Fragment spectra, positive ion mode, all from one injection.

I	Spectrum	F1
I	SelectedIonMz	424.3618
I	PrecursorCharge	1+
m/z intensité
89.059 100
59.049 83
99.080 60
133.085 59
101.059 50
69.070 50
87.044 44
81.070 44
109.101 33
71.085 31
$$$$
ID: Assigned ions: 101.059 C5H9O2+, 99.080 C6H11O+, 59.049 C3H7O+. Tentatively Laureth-5, CCCCCCCCCCCCOCCOCCOCCOCCOCCO or a related isomer (C22H46O6, [M+NH4]+). (p = 0.57). Eluted at 1208 s.
Chance of each structure for C22H46O6 [M+NH4]+: Laureth-5, CCCCCCCCCCCCOCCOCCOCCOCCOCCO: 0.43 | something else: 0.57

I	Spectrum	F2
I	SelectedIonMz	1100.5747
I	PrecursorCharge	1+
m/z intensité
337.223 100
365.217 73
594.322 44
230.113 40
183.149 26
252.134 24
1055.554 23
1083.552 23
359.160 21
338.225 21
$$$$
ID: Mass differences fit CH3NO to 1055.554. Eluted at 1212 s.

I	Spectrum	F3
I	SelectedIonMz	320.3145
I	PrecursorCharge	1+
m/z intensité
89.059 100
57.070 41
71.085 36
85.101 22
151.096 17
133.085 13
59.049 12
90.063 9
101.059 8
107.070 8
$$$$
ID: Tentative composition C18H42NO3+. (p = 0.70). Eluted at 1221 s.
Chance of each structure for C18H38O3 [M+NH4]+: 2-(2-tetradecoxyethoxy)ethanol, CCCCCCCCCCCCCCOCCOCCO: 0.23 | something else: 0.77

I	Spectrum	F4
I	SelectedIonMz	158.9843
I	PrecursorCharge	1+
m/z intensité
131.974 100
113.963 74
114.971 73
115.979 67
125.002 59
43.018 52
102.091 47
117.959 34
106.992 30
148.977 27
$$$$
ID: Likely iron adduct ion: FeC3H7N2O2+. (p = 0.97). Eluted at 1222 s.

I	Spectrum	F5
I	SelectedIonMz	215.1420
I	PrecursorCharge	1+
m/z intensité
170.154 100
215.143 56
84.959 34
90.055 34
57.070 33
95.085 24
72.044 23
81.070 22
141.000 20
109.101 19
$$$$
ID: Tentative composition C15H19O+. Some main peaks are unassigned, so the spectrum may be mixed. Eluted at 1222 s.

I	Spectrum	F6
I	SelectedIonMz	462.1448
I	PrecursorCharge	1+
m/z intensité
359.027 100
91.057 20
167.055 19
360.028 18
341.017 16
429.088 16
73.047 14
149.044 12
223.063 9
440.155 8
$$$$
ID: Reads as siloxane background ion. (p = 0.95). Eluted at 1222 s.

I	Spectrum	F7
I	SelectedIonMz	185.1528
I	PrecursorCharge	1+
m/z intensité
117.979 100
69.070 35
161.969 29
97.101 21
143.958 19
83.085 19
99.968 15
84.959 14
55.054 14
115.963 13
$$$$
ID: Ion C11H21O2+, likely [M+H]+ of C11H20O2; structure open. Some main peaks are unassigned, so the spectrum may be mixed. Eluted at 1224 s.

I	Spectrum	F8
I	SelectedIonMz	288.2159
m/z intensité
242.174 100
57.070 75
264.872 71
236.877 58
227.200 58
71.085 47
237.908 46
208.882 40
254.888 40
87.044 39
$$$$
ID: Mass differences fit C2H6O to 242.174. Tentative composition C15H30NO4+. (p = 0.75). Eluted at 1225 s.

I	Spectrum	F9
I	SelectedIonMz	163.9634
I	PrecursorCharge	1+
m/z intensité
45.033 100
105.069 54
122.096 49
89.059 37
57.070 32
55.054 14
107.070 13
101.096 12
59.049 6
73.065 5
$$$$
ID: Unknown. Eluted at 1240 s.

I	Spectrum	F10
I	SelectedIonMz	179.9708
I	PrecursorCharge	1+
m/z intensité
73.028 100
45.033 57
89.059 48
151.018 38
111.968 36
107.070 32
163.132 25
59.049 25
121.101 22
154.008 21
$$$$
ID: Unassigned. Eluted at 1243 s.

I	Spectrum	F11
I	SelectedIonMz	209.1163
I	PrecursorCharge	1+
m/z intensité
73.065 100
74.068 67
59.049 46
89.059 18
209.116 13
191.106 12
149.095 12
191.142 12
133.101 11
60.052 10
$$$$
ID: Mass differences fit H2O to 191.106, C2H4O2 to 149.095. Ion C12H17O3+, likely [M+H]+ of C12H16O3; structure open. (p = 0.86). Eluted at 1252 s.

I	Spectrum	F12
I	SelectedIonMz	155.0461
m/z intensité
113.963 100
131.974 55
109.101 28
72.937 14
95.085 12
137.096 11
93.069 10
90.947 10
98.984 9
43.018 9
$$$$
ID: Tentative composition C4H12O4P+. This spectrum alone may not be enough to confirm it. Some main peaks are unassigned, so the spectrum may be mixed. Eluted at 1253 s.

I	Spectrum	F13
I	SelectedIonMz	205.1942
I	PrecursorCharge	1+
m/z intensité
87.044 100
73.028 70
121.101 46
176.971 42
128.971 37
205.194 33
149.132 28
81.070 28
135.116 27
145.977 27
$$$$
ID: Mass differences fit C4H8 to 149.132. Ion formula C15H25+; adduct and structure open. Some main peaks are unassigned, so the spectrum may be mixed. Eluted at 1257 s.

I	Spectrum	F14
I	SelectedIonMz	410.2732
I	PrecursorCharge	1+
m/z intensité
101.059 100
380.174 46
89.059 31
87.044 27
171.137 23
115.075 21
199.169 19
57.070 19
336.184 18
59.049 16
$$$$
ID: Fragments with one fitting formula: 101.059 C5H9O2+, 89.059 C4H9O2+, 87.044 C4H7O2+. Possible markers: 89.059 (polyethylene glycol unit). Eluted at 1257 s.

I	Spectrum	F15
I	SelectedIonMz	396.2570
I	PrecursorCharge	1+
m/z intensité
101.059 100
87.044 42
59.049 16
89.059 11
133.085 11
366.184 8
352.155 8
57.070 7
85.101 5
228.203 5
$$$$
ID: Fragments with one fitting formula: 101.059 C5H9O2+, 87.044 C4H7O2+, 59.049 C3H7O+. Formula candidates: C18H38NO8+ (80% of fragment height). Eluted at 1258 s.

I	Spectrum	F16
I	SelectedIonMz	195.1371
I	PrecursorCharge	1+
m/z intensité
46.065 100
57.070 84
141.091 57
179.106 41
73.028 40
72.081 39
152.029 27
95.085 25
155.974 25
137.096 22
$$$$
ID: Fragments with one fitting formula: 141.091 C8H13O2+, 57.070 C4H9+, 46.065 C2H8N+. Eluted at 1259 s.

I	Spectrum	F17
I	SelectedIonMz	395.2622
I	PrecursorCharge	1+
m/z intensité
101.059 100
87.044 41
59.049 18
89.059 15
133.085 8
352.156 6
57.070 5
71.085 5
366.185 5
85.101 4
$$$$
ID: Tentative composition C19H39O8+. This spectrum alone may not be enough to confirm it. (p = 0.60). Eluted at 1259 s.

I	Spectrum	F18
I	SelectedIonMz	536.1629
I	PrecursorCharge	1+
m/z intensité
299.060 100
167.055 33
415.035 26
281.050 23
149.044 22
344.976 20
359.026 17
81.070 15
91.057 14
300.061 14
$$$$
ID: Fragments with one fitting formula: 81.070 C6H9+. Eluted at 1261 s.

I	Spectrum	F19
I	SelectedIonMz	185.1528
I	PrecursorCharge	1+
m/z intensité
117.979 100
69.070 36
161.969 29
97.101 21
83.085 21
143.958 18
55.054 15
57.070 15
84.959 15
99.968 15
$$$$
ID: Ion C11H21O2+, likely [M+H]+ of C11H20O2; structure open. Some main peaks are unassigned, so the spectrum may be mixed. Eluted at 1264 s.

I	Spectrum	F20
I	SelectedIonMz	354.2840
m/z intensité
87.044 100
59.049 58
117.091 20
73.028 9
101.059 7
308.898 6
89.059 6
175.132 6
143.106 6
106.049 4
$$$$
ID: Ion C17H40NO6+, likely [M+NH4]+ of C17H36O6; structure open. Class: Organooxygen compounds. (p = 0.82). Eluted at 1265 s.
Chance of each structure for C17H36O6 [M+NH4]+: CCOCC(C)OCC(C)OCC(C)OCC(C)OCC(C)O: 0.10 | CCOC(C)COC(C)COC(C)COC(C)COC(C)CO: 0.04 | something else: 0.86

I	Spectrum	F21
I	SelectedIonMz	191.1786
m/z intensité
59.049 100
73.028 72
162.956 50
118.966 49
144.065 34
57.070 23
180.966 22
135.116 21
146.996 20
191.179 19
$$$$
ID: Mass differences fit C4H8 to 135.116. Tentative composition C14H23+. This spectrum alone may not be enough to confirm it. Some main peaks are unassigned, so the spectrum may be mixed. Eluted at 1268 s.

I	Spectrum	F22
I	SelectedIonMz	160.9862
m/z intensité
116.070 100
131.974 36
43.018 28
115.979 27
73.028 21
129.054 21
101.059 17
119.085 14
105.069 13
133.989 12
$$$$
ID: Unknown. Eluted at 1270 s.

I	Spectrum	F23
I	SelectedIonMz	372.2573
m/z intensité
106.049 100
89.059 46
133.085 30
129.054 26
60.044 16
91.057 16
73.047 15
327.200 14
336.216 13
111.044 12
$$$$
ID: Mass differences fit C2H7N to 327.200. Tentative composition C16H38NO8+. This ion alone may not settle the call. (p = 0.77). Eluted at 1270 s.

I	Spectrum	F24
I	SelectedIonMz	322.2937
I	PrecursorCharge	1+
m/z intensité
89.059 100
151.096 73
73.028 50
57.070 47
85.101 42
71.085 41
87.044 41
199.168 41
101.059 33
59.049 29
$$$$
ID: Peaks explained: 151.096 C6H15O4+, 87.044 C4H7O2+, 85.101 C6H13+, 73.028 C3H5O2+, 71.085 C5H11+, 57.070 C4H9+. Tentatively 2-[2-(2-undecoxyethoxy)ethoxy]ethanol, CCCCCCCCCCCOCCOCCOCCO or a related isomer (C17H36O4, [M+NH4]+). Class: Organooxygen compounds. (p = 0.50). Eluted at 1273 s.

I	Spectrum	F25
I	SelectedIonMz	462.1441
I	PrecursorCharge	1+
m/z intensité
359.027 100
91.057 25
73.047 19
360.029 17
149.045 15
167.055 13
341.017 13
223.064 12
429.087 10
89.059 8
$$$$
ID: Reads as siloxane background ion. (p = 0.95). Eluted at 1274 s.

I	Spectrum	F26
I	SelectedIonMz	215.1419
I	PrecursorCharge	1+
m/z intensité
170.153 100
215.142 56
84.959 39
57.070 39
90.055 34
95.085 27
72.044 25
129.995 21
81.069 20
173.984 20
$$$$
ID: Assigned ions: 95.085 C7H11+, 81.069 C6H9+, 57.070 C4H9+. Tentative composition C15H19O+. Some main peaks are unassigned, so the spectrum may be mixed. Eluted at 1274 s.

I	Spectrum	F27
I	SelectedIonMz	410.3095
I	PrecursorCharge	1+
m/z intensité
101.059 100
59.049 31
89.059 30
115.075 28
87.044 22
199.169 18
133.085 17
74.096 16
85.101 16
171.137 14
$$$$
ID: Fragment formulas: 115.075 C6H11O2+, 101.059 C5H9O2+, 89.059 C4H9O2+, 59.049 C3H7O+. Tentative composition C20H44NO7+. (p = 0.55). Eluted at 1275 s.

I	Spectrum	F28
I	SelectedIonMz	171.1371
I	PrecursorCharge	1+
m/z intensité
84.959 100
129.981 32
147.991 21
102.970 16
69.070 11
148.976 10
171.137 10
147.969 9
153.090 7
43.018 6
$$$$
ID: Ion C10H19O2+, likely [M+H]+ of C10H18O2; structure open. Some main peaks are unassigned, so the spectrum may be mixed. Eluted at 1277 s.

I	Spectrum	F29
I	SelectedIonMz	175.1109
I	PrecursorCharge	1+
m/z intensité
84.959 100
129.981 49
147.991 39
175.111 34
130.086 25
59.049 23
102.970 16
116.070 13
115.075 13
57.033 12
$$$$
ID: Tentative composition C12H15O+. This ion alone may not settle the call. Some main peaks are unassigned, so the spectrum may be mixed. Eluted at 1280 s.

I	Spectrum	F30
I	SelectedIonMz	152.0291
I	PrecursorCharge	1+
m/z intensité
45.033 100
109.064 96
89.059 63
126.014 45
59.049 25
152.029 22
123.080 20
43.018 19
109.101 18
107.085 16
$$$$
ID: No annotation. Eluted at 1280 s.

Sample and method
Sample origin: Archangium primigenium
MS platform: Orbitrap Fusion
Method: Orbitrap Fusion
Study: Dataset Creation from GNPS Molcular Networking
